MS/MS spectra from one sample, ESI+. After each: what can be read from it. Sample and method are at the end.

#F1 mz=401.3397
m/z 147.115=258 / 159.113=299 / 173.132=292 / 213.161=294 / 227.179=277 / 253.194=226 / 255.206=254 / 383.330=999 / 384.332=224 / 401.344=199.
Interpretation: Ion formula C27H45O2+; adduct and structure open. It comes off at 356 s.

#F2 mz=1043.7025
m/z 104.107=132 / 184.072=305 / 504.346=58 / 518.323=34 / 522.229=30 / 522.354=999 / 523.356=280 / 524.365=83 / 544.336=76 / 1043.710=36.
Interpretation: Ion formula C52H105N2O14P2+; adduct and structure open. Some main peaks are unassigned, so the spectrum may be mixed. It comes off at 364 s.

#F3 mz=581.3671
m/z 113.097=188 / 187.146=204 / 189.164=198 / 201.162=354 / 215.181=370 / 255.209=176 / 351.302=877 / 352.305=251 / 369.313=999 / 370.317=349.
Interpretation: Ion formula probably C32H53O9+. (p = 0.55). It comes off at 341 s.
Peak formulas, by exact mass: 369.313: C26H41O+; 351.302: C26H39+; 255.209: C19H27+; 215.181: C16H23+; 201.162: C15H21+; 189.164: C14H21+; 113.097: C7H13O+

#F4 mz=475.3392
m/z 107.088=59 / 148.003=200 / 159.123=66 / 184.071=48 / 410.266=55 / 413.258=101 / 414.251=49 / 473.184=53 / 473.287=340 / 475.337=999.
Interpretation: Ion formula C27H48NaO5+; adduct and structure open. Another ion of the same compound would help confirm this. It comes off at 307 s.

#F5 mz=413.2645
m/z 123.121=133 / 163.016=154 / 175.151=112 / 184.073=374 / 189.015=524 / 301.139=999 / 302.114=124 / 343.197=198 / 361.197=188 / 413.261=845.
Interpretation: Tentative formulas, best first: C24H38NaO4+ 0.14. It comes off at 331 s.

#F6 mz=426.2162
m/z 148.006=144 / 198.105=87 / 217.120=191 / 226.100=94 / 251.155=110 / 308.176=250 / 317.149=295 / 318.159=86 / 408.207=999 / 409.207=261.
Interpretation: Ion formula probably C27H28N3O2+. (p = 0.67). It comes off at 316 s.
Peak formulas, by exact mass: 408.207: C27H26N3O+ (H2O lost); 318.159: C20H20N3O+; 308.176: C19H22N3O+; 251.155: C17H19N2+; 217.120: C12H15N3O+•

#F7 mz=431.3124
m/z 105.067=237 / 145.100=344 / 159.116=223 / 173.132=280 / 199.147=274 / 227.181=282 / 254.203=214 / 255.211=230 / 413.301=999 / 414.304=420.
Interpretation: Ion formula C27H43O4+; adduct and structure open. A better scan would help confirm this. It comes off at 300 s.

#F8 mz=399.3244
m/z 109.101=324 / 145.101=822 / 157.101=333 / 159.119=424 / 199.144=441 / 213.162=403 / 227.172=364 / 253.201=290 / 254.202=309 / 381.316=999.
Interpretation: Ion formula C27H43O2+; adduct and structure open. Possibly formed in the source. Some main peaks are unassigned, so the spectrum may be mixed. It comes off at 306 s.

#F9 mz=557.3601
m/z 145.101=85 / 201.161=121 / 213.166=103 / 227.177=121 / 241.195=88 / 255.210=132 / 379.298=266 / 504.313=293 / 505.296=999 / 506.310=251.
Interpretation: Ion formula probably C29H53N2O6S+. It comes off at 322 s.

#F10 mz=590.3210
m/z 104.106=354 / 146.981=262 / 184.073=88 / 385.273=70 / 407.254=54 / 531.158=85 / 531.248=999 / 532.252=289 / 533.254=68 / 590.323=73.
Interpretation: A weak lead: LPC 22:6, C30H50NO7P, [M+Na]+. (p = 0.61). It comes off at 349 s.
Peak formulas, by exact mass: 590.323: precursor; 531.248: C27H41NaO7P+ (C3H9N lost); 146.981: C2H5NaO4P+; 104.106: C5H14NO+

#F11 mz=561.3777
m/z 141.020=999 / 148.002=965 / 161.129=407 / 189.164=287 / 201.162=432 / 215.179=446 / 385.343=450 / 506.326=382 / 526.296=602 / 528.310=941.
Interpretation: Ion formula probably C33H53O7+. Some main peaks are unassigned, so the spectrum may be mixed. It comes off at 328 s.

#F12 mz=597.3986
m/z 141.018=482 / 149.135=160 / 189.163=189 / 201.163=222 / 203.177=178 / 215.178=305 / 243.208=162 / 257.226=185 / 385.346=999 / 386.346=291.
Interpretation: Ion C33H57O9+, likely [M+H]+ of C33H56O9; structure open. Likely class: Steroids and steroid derivatives. (p = 0.88). It comes off at 343 s.
Peak formulas, by exact mass: 385.346: C27H45O+; 257.226: C19H29+; 215.178: C16H23+; 201.163: C15H21+; 189.163: C14H21+; 141.018: C6H5O4+

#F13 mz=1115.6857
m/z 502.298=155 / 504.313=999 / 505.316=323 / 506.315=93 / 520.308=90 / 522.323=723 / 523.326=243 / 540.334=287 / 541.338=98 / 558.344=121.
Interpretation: Ion formula C58H103N2O14S2+; adduct and structure open. It comes off at 289 s.

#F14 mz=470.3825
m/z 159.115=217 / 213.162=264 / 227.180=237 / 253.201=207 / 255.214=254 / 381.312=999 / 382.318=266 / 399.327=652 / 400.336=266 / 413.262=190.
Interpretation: Ion formula C27H52NO5+; adduct and structure open. It comes off at 306 s.

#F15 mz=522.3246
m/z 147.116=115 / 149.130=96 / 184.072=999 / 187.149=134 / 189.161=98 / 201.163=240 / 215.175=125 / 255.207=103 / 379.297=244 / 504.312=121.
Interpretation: Small ions: 147.116 C11H15+. It comes off at 320 s.

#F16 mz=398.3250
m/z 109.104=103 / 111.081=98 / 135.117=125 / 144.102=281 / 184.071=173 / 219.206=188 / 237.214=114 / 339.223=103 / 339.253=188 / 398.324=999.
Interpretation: Neutral losses: C3H9N to 339.253. Small ions: 144.102 C7H14NO2+, 135.117 C10H15+, 111.081 C7H11O+. It comes off at 338 s.

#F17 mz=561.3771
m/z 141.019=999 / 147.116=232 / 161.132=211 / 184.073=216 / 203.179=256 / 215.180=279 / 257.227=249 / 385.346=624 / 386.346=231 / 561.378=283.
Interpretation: Ion formula probably C33H53O7+. (p = 0.53). It comes off at 361 s.
Peak formulas, by exact mass: 561.378: precursor; 385.346: C27H45O+; 257.227: C19H29+; 215.180: C16H23+; 203.179: C15H23+; 161.132: C12H17+; 147.116: C11H15+; 141.019: C6H5O4+

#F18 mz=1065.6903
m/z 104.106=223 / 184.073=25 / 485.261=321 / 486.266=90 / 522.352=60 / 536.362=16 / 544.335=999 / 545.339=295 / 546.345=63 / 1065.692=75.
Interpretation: Ion formula C52H104N2NaO14P2+; adduct and structure open. Some main peaks are unassigned, so the spectrum may be mixed. It comes off at 362 s.

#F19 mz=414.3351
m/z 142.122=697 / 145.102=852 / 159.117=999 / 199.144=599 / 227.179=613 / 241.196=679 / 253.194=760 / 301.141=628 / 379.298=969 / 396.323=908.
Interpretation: Ion C27H44NO2+, likely [M+H-2H2O]+ of C27H47NO4; structure open. Likely class: Steroids and steroid derivatives. (p = 0.86). It comes off at 317 s.
Peak formulas, by exact mass: 396.323: C27H42NO+ (H2O lost); 379.298: C27H39O+ (H2O + NH3 lost); 253.194: C19H25+; 241.196: C18H25+; 227.179: C17H23+; 159.117: C12H15+; 145.102: C11H13+; 142.122: C8H16NO+
Possible structures for C27H47NO4 [M+H-2H2O]+ (probability): 18% CC(CCCC(C)C1CCC2C3C(O)CC4CC(O)CCC4(C)C3CC(O)C12C)C(N)=O (in silico); 4% CCC1C(O)C2C(CC(O)C3(C)C(C(C)CC(C)C(N)=O)CCC23)C2(C)CCC(O)CC12; 78% other

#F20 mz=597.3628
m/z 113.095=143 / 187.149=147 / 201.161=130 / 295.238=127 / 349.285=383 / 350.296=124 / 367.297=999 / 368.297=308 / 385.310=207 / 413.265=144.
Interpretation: Ion formula probably C32H53O10+. Another ion of the same compound would help confirm this. (p = 0.64). It comes off at 312 s.
Peak formulas, by exact mass: 385.310: C26H41O2+; 367.297: C26H39O+; 350.296: C26H38+•; 113.095: C7H13O+

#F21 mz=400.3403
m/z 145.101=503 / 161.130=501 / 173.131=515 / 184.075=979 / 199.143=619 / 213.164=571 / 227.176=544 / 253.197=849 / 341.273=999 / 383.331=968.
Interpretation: Small ions: 145.101 C11H13+. It comes off at 358 s.

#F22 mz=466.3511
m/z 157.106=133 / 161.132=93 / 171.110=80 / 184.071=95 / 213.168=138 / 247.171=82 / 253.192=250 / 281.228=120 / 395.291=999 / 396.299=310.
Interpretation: Ion formula probably C27H48NO5+. This spectrum alone may not be enough to confirm it. (p = 0.60). It comes off at 336 s.
Peak formulas, by exact mass: 396.299: C27H40O2+•; 395.291: C27H39O2+ (H9NO3 lost); 247.171: C16H23O2+; 161.132: C12H17+

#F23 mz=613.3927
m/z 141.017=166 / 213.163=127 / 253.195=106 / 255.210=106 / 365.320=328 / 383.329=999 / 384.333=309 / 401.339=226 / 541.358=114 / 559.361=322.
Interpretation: Tentatively cholestane-3,7,12,25-tetrol-3-glucuronide, CC(CCCC(C)(C)O)C1CCC2C3C(O)CC4CC(OC5OC(C(=O)O)C(O)C(O)C5O)CCC4(C)C3CC(O)C12C or a related isomer (C33H56O10, [M+H]+). Likely class: Steroids and steroid derivatives. (p = 0.50). It comes off at 314 s.
Peak formulas, by exact mass: 559.361: C33H51O7+ (3 H2O lost); 401.339: C27H45O2+; 383.329: C27H43O+; 255.210: C19H27+; 253.195: C19H25+; 213.163: C16H21+; 141.017: C6H5O4+
Possible structures for C33H56O10 [M+H]+ (probability): 19% cholestane-3,7,12,25-tetrol-3-glucuronide, CC(CCCC(C)(C)O)C1CCC2C3C(O)CC4CC(OC5OC(C(=O)O)C(O)C(O)C5O)CCC4(C)C3CC(O)C12C; 81% other

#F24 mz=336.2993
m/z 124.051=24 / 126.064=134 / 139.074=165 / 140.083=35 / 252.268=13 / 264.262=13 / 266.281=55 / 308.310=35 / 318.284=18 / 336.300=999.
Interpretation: Ion formula probably C20H38N3O+. A better scan would help confirm this. It comes off at 372 s.

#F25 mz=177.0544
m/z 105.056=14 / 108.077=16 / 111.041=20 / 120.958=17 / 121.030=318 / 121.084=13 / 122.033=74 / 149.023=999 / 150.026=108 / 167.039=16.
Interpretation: Ion formula C10H9O3+; adduct and structure open. A better scan would help confirm this. (p = 0.98). It comes off at 294 s.
Peak formulas, by exact mass: 149.023: C8H5O3+ (C2H4 lost)
Possible structures for C10H10O4 [M+H-H2O]+ (probability): 32% Monoethyl phthalate, CCOC(=O)c1ccccc1C(=O)O; 68% other

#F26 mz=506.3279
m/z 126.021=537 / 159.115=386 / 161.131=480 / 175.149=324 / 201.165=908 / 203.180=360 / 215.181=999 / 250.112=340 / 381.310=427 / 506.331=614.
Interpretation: Ion C29H48NO4S+, likely [M+H-2H2O]+ of C29H51NO6S; structure open. Likely class: Steroids and steroid derivatives. (p = 0.92). It comes off at 325 s.
Peak formulas, by exact mass: 506.331: precursor; 250.112: C10H20NO4S+; 203.180: C15H23+; 201.165: C15H21+; 161.131: C12H17+; 126.021: C2H8NO3S+
Possible structures for C29H51NO6S [M+H-2H2O]+ (probability): 48% 3alpha,7alpha-dihydroxy-5beta-cholestan-26-oyl taurine, CC(CCCC(C)C1CCC2C3C(O)CC4CC(O)CCC4(C)C3CCC12C)C(=O)NCCS(=O)(=O)O; 52% other

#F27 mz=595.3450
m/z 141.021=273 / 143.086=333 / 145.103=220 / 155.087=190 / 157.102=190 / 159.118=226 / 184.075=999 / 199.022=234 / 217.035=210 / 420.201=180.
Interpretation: Small ions: 157.102 C12H13+, 143.086 C11H11+. It comes off at 368 s.

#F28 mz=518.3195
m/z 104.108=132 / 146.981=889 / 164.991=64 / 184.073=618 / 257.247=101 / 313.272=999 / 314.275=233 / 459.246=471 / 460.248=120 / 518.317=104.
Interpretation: A weak lead: LPC 16:0, C24H50NO7P, [M+Na]+. (p = 0.57). It comes off at 348 s.
Peak formulas, by exact mass: 518.317: precursor; 459.246: C21H41NaO7P+ (C3H9N lost); 313.272: C19H37O3+; 257.247: C16H33O2+; 164.991: C2H7NaO5P+; 146.981: C2H5NaO4P+; 104.108: C5H14NO+

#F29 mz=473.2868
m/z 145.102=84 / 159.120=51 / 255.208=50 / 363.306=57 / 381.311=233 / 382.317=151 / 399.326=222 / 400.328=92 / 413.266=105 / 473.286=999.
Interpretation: Neutral losses: C2H4O2 to 413.266. It comes off at 305 s.

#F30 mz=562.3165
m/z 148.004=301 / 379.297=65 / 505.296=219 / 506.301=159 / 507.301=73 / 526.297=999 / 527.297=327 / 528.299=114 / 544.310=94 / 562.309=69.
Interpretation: Ion formula probably C29H49NNaO6S+. (p = 0.55). It comes off at 322 s.
Peak formulas, by exact mass: 544.310: C29H47NNaO5S+ (H2O lost); 506.301: C27H47NaO5S+•

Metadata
Source given for the study: animalia
MS platform: maXis
Preparation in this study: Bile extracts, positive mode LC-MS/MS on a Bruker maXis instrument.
Material: bile
Method: positive mode LC-MS/MS, maXis
Title: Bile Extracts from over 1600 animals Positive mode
Keywords: Bile Acids, Animals, Bile Salts
